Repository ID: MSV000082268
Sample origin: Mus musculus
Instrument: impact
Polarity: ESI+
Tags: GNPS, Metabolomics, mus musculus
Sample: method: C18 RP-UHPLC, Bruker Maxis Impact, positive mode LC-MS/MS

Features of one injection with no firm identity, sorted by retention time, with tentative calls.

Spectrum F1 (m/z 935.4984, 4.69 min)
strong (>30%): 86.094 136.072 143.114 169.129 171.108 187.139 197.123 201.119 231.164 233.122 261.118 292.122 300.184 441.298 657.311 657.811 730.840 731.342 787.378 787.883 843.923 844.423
Low-mass fragments fit 86.094 C5H12N+.

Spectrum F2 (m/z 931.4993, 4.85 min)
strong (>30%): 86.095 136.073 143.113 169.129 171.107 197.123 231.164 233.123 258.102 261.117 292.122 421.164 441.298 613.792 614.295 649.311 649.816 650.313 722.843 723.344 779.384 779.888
Low-mass fragments fit 86.095 C5H12N+.

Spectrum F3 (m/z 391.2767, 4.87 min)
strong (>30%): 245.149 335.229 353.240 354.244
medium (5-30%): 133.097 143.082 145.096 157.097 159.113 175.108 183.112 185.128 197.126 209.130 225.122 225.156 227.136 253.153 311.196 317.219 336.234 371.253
Tentative formulas, best first: C19H39N2O6+, score 0.19.

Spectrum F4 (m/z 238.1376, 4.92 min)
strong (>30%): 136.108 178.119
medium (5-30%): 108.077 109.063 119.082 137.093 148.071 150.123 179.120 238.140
Tentative formulas, best first: C8H20N3O5+, score 0.29.

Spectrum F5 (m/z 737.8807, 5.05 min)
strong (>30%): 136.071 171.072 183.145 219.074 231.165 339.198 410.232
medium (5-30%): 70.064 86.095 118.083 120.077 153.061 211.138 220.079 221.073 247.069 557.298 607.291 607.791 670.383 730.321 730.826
Low-mass fragments fit 86.095 C5H12N+, 70.064 C4H8N+.

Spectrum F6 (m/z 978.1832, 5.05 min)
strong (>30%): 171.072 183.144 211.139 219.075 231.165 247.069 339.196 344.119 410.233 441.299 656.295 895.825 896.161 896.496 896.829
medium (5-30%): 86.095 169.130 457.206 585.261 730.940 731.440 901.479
Low-mass fragments fit 86.095 C5H12N+.

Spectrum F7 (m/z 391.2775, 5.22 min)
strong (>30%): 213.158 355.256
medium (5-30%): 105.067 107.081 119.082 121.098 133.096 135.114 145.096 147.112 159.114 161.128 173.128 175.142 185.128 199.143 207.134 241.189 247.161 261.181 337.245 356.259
Best ion formula, uncertain: C24H39O4+. This scan alone may not settle the call. Much of the strong signal is not assigned to this ion.

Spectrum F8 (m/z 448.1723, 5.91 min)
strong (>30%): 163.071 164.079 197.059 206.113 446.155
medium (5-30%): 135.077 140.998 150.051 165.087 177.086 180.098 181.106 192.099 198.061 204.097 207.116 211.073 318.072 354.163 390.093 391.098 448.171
C23H30NO6S+; most likely C23H29NO6S as [M+H]+. No structure assigned.

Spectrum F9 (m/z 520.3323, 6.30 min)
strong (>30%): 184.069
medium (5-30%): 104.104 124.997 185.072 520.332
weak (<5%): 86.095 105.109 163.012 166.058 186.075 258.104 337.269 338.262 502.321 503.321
Tentatively the lipid LPC 18:2 (C26H50NO7P, [M+H]+). (p = 0.67).
Assigned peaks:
  104.104 C5H14NO+
  124.997 C2H6O4P+
  184.069 C5H15NO4P+
  502.321 C26H49NO6P+ (H2O lost)
  520.332 C26H51NO7P+ (precursor)

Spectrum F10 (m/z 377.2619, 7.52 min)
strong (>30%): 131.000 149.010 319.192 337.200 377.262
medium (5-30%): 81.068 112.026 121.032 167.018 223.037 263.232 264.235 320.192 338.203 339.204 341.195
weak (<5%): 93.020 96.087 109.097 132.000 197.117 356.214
Ion formula C21H38NaO4+; adduct and structure open. This ion alone may not settle the call. Much of the strong signal is not assigned to this ion.

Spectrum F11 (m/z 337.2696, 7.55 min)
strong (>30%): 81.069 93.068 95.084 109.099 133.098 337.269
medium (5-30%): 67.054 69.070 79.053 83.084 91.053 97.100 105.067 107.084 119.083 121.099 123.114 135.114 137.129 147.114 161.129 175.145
Tentatively the lipid MG 18:2 (C21H38O4, [M+H-H2O]+). (p = 0.58).
Assigned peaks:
  67.054 C5H7+
  69.070 C5H9+
  79.053 C6H7+
  81.069 C6H9+
  83.084 C6H11+
  91.053 C7H7+
  93.068 C7H9+
  95.084 C7H11+
  97.100 C7H13+
  105.067 C8H9+
  107.084 C8H11+
  109.099 C8H13+
  119.083 C9H11+
  121.099 C9H13+
  123.114 C9H15+
  135.114 C10H15+
  147.114 C11H15+
  161.129 C12H17+
  175.145 C13H19+
  337.269 C21H37O3+ (precursor)

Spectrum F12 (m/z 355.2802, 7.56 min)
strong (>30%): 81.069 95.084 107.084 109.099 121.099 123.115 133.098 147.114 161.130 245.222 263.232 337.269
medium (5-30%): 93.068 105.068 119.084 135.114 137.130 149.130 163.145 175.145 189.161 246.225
C21H39O4+; most likely C21H38O4 as [M+H]+. No structure assigned. (p = 0.95).
Assigned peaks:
  81.069 C6H9+
  93.068 C7H9+
  95.084 C7H11+
  105.068 C8H9+
  107.084 C8H11+
  109.099 C8H13+
  119.084 C9H11+
  121.099 C9H13+
  123.115 C9H15+
  133.098 C10H13+
  135.114 C10H15+
  137.130 C10H17+
  147.114 C11H15+
  149.130 C11H17+
  161.130 C12H17+
  163.145 C12H19+
  175.145 C13H19+
  189.161 C14H21+
  245.222 C18H29+
  263.232 C18H31O+ (C3H8O3 lost)
  337.269 C21H37O3+ (H2O lost)

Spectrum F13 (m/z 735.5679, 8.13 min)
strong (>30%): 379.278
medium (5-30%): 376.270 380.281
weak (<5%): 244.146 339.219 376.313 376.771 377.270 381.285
Ion formula C42H80NaO8+; adduct and structure open. This scan alone may not settle the call. (p = 0.91)

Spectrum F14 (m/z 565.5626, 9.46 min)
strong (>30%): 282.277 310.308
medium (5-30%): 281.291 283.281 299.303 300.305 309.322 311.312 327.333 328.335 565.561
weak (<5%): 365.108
[M+H]+ of C36H72N2O2; probably N-[2-(hexadecanoylamino)ethyl]octadecanamide, CCCCCCCCCCCCCCCCCC(=O)NCCNC(=O)CCCCCCCCCCCCCCC or a near isomer. Likely class: Fatty Acyls. (p = 0.73).
Assigned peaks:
  281.291 C18H37N2+
  282.277 C18H36NO+
  299.303 C18H39N2O+
  309.322 C20H41N2+
  310.308 C20H40NO+
  327.333 C20H43N2O+
  565.561 C36H73N2O2+ (precursor)
Ranked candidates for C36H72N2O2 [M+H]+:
  N-[2-(hexadecanoylamino)ethyl]octadecanamide, CCCCCCCCCCCCCCCCCC(=O)NCCNC(=O)CCCCCCCCCCCCCCC 0.73
  not listed 0.27

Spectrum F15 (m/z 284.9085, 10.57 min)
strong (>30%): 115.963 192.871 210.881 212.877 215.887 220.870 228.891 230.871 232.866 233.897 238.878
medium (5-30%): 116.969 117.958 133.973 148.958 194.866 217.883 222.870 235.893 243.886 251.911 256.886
Reads as inorganic or metal-containing ion. (p = 0.80)

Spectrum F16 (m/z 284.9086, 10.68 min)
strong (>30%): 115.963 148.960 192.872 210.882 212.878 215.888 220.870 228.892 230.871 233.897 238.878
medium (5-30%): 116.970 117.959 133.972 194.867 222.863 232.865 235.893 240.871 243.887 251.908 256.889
Reads as inorganic or metal-containing ion. (p = 0.80)

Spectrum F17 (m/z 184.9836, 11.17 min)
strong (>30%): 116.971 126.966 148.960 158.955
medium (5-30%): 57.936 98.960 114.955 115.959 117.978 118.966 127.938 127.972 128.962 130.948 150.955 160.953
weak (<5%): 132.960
Reads as inorganic or metal-containing ion. (p = 0.80)

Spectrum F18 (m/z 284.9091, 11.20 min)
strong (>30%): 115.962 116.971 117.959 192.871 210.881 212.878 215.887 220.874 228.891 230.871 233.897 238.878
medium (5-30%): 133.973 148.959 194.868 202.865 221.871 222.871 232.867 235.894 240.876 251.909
Reads as inorganic or metal-containing ion. (p = 0.80)

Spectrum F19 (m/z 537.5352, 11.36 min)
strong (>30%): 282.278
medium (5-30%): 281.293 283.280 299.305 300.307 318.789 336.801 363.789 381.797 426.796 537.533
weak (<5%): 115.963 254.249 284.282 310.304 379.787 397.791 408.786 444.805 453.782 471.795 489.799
Tentatively N-[2-(hexadecanoylamino)ethyl]hexadecanamide, CCCCCCCCCCCCCCCC(=O)NCCNC(=O)CCCCCCCCCCCCCCC or a related isomer (C34H68N2O2, [M+H]+). Likely class: Fatty Acyls. (p = 0.66).
Assigned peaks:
  281.293 C18H37N2+
  282.278 C18H36NO+
  299.305 C18H39N2O+
  537.533 C34H69N2O2+ (precursor)
Ranked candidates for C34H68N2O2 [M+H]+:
  N-[2-(hexadecanoylamino)ethyl]hexadecanamide, CCCCCCCCCCCCCCCC(=O)NCCNC(=O)CCCCCCCCCCCCCCC 0.66
  not listed 0.34

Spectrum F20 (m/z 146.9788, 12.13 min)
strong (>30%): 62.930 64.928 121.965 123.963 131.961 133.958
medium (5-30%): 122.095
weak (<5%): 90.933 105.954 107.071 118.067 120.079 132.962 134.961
Reads as inorganic or metal-containing ion. (p = 0.80)
